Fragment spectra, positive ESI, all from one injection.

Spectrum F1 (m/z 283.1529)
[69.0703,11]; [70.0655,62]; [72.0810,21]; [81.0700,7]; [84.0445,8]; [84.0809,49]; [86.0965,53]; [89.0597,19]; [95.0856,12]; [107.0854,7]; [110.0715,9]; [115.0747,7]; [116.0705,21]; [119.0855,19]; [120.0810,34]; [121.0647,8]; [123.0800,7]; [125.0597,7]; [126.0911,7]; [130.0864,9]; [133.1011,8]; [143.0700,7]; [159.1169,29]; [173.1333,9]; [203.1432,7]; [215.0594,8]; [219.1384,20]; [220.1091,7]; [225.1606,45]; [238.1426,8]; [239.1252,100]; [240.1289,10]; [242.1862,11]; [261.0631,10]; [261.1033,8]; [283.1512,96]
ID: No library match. Formula: undetermined. Neutral losses: CH2O2 + H2O to 219.1384. Fragments with one fitting formula: 173.1333 C13H17+, 159.1169 C12H15+, 133.1011 C10H13+, 120.0810 C8H10N+, 119.0855 C9H11+, 116.0705 C5H10NO2+, 107.0854 C8H11+, 95.0856 C7H11+, 89.0597 C4H9O2+, 86.0965 C5H12N+, 84.0809 C5H10N+, 84.0445 C4H6NO+, 81.0700 C6H9+, 72.0810 C4H10N+, 70.0655 C4H8N+, 69.0703 C5H9+. Possible markers: 120.0810 (phenylalanine immonium), 89.0597 (polyethylene glycol unit), 86.0965 (leucine or isoleucine immonium). Retention time: 120 s.

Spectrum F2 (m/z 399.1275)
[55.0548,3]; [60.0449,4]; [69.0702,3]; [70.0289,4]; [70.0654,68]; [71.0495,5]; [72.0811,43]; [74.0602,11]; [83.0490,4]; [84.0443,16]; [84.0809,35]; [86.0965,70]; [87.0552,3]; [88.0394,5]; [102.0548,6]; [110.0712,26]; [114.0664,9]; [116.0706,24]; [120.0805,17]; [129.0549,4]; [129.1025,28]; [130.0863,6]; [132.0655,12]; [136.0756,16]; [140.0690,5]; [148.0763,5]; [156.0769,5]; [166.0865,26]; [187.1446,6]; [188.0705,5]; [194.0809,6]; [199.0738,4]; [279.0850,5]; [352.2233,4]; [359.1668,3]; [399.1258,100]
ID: [M+Na]+ of C17H20N4O6, probably Riboflavin, Cc1cc2nc3c(=O)[nH]c(=O)nc-3n(CC(O)C(O)C(O)CO)c2cc1C. This scan alone may not settle the call. Retention time: 121 s.
Ranked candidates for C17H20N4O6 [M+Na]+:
  Riboflavin, Cc1cc2nc3c(=O)[nH]c(=O)nc-3n(CC(O)C(O)C(O)CO)c2cc1C (0.77)
  other (0.23)
Peak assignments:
  399.1258 precursor
  194.0809 C10H12NO3+
  188.0705 C11H10NO2+
  166.0865 C9H12NO2+
  156.0769 C6H10N3O2+
  148.0763 C9H10NO+
  136.0756 C8H10NO+
  132.0655 C5H10NO3+
  130.0863 C6H12NO2+
  129.1025 C6H13N2O+
  129.0549 C6H9O3+
  120.0805 C8H10N+
  116.0706 C5H10NO2+
  114.0664 C4H8N3O+
  110.0712 C5H8N3+
  102.0548 C4H8NO2+
  88.0394 C3H6NO2+
  87.0552 C3H7N2O+
  86.0965 C5H12N+
  84.0809 C5H10N+
  84.0443 C4H6NO+
  83.0490 C5H7O+
  74.0602 C3H8NO+
  72.0811 C4H10N+
  71.0495 C4H7O+
  70.0654 C4H8N+
  70.0289 C3H4NO+
  69.0702 C5H9+
  60.0449 C2H6NO+
  55.0548 C4H7+

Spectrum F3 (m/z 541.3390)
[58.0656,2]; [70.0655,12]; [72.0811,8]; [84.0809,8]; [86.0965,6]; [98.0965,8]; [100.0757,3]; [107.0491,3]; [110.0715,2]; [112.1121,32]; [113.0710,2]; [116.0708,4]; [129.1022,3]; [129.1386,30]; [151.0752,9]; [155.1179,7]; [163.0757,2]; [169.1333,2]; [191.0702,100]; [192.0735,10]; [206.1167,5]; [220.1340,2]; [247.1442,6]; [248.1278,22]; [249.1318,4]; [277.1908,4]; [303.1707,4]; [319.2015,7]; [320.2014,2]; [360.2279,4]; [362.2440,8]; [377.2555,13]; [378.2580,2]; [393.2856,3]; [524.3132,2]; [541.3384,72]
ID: Ion C30H45N4O5+, likely [M+H]+ of C30H44N4O5; structure open. Retention time: 121 s.
Peak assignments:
  541.3384 precursor
  377.2555 C20H33N4O3+
  362.2440 C20H32N3O3+
  360.2279 C20H30N3O3+
  319.2015 C18H27N2O3+
  303.1707 C17H23N2O3+
  277.1908 C16H25N2O2+
  248.1278 C14H18NO3+
  247.1442 C14H19N2O2+
  206.1167 C12H16NO2+
  191.0702 C11H11O3+
  155.1179 C8H15N2O+
  151.0752 C9H11O2+
  129.1386 C7H17N2+
  112.1121 C7H14N+
  98.0965 C6H12N+
  86.0965 C5H12N+
  84.0809 C5H10N+
  72.0811 C4H10N+
  70.0655 C4H8N+

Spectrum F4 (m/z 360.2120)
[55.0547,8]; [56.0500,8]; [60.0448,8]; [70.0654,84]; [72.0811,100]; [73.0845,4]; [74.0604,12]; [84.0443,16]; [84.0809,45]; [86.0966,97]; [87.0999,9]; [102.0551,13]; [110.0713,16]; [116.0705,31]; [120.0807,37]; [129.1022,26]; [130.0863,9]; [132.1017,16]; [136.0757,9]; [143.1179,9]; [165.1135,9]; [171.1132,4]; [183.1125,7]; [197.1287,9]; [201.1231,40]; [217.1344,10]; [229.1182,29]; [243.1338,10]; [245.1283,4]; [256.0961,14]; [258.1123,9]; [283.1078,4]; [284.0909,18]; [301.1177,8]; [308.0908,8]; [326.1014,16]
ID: Ion C16H30N3O6+, likely [M+H]+ of C16H29N3O6; structure open. This scan alone may not settle the call. Retention time: 118 s.
Ranked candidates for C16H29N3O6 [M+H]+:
  Glu-Ile-Val, CCC(C)C(NC(=O)C(N)CCC(=O)O)C(=O)NC(C(=O)O)C(C)C (0.28)
  Glu-Leu-Val, CC(C)CC(NC(=O)C(N)CCC(=O)O)C(=O)NC(C(=O)O)C(C)C (0.07)
  other (0.65)
Peak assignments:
  243.1338 C11H19N2O4+
  229.1182 C10H17N2O4+
  217.1344 C13H17N2O+
  201.1231 C9H17N2O3+
  197.1287 C10H17N2O2+
  183.1125 C9H15N2O2+
  143.1179 C7H15N2O+
  136.0757 C8H10NO+
  132.1017 C6H14NO2+
  130.0863 C6H12NO2+
  129.1022 C6H13N2O+
  120.0807 C8H10N+
  116.0705 C5H10NO2+
  110.0713 C5H8N3+
  102.0551 C4H8NO2+
  86.0966 C5H12N+
  84.0809 C5H10N+
  84.0443 C4H6NO+
  74.0604 C3H8NO+
  72.0811 C4H10N+
  70.0654 C4H8N+
  60.0448 C2H6NO+
  56.0500 C3H6N+
  55.0547 C4H7+

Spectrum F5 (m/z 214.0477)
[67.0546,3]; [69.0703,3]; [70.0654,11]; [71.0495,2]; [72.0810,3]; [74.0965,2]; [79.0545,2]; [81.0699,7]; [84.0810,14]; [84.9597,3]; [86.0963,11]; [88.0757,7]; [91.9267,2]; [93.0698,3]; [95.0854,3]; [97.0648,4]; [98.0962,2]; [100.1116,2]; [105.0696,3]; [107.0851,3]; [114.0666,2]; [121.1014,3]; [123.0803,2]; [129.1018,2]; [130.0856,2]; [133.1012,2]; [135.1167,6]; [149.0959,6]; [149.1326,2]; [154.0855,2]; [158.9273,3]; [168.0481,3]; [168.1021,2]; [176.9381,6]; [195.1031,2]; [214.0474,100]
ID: Best ion formula, uncertain: C10H9NNaO3+. This scan alone may not settle the call. Retention time: 120 s.

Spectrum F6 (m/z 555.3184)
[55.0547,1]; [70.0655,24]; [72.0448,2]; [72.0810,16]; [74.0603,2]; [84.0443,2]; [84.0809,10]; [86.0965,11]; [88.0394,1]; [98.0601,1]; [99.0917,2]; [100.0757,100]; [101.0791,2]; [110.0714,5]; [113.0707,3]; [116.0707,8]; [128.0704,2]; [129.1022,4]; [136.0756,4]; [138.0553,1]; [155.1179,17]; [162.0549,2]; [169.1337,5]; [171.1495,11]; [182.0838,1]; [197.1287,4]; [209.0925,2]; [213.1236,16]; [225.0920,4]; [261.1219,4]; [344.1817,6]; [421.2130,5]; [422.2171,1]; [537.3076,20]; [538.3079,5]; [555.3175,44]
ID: Ion C30H43N4O6+, likely [M+H]+ of C30H42N4O6; structure open. This scan alone may not settle the call. Retention time: 119 s.
Peak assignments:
  555.3175 precursor
  537.3076 C30H41N4O5+ (H2O lost)
  421.2130 C25H29N2O4+
  344.1817 C15H26N3O6+
  213.1236 C10H17N2O3+
  171.1495 C9H19N2O+
  169.1337 C9H17N2O+
  155.1179 C8H15N2O+
  129.1022 C6H13N2O+
  116.0707 C5H10NO2+
  110.0714 C5H8N3+
  100.0757 C5H10NO+
  86.0965 C5H12N+
  84.0809 C5H10N+
  72.0810 C4H10N+
  70.0655 C4H8N+

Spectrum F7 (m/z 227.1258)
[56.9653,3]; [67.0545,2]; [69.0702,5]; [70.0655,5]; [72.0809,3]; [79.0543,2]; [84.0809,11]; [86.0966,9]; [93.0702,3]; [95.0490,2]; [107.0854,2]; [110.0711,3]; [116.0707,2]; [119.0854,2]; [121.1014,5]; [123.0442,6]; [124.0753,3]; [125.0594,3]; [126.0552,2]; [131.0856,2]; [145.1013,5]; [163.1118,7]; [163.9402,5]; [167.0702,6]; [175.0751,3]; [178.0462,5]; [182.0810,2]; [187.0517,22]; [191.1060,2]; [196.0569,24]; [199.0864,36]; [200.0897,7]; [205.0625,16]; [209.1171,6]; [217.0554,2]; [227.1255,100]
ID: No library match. Formula: undetermined. Fragments with one fitting formula: 119.0854 C9H11+, 107.0854 C8H11+, 86.0966 C5H12N+, 84.0809 C5H10N+, 79.0543 C6H7+, 72.0809 C4H10N+, 70.0655 C4H8N+, 69.0702 C5H9+. Possible markers: 86.0966 (leucine or isoleucine immonium), 84.0809 (lysine or pipecolate immonium). Retention time: 121 s.

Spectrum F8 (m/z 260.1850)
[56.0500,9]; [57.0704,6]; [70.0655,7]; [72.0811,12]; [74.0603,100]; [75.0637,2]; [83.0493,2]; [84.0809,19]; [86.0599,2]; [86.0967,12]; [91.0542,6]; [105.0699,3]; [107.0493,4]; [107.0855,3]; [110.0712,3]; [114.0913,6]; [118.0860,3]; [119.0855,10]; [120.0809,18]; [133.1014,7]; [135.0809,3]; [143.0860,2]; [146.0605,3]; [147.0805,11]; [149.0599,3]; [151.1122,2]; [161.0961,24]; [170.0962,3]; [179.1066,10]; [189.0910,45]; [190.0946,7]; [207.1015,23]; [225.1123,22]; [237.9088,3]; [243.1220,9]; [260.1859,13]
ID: Best ion formula, uncertain: C13H26NO4+. Retention time: 120 s.
Peak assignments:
  260.1859 precursor
  179.1066 C11H15O2+ (C2H11NO2 lost)
  161.0961 C11H13O+ (C2H13NO3 lost)
  147.0805 C10H11O+
  133.1014 C10H13+
  120.0809 C8H10N+
  119.0855 C9H11+
  114.0913 C6H12NO+
  91.0542 C7H7+
  86.0967 C5H12N+
  84.0809 C5H10N+
  74.0603 C3H8NO+
  72.0811 C4H10N+
  70.0655 C4H8N+
  57.0704 C4H9+
  56.0500 C3H6N+

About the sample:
Organism: Mus musculus
Instrument: Q Exactive
Study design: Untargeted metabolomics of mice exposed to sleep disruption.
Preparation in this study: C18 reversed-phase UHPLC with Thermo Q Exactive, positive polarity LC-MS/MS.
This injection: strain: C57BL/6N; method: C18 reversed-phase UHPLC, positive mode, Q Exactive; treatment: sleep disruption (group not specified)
Study: ONR MouseStudy
Keywords: Sleep disruption
Repository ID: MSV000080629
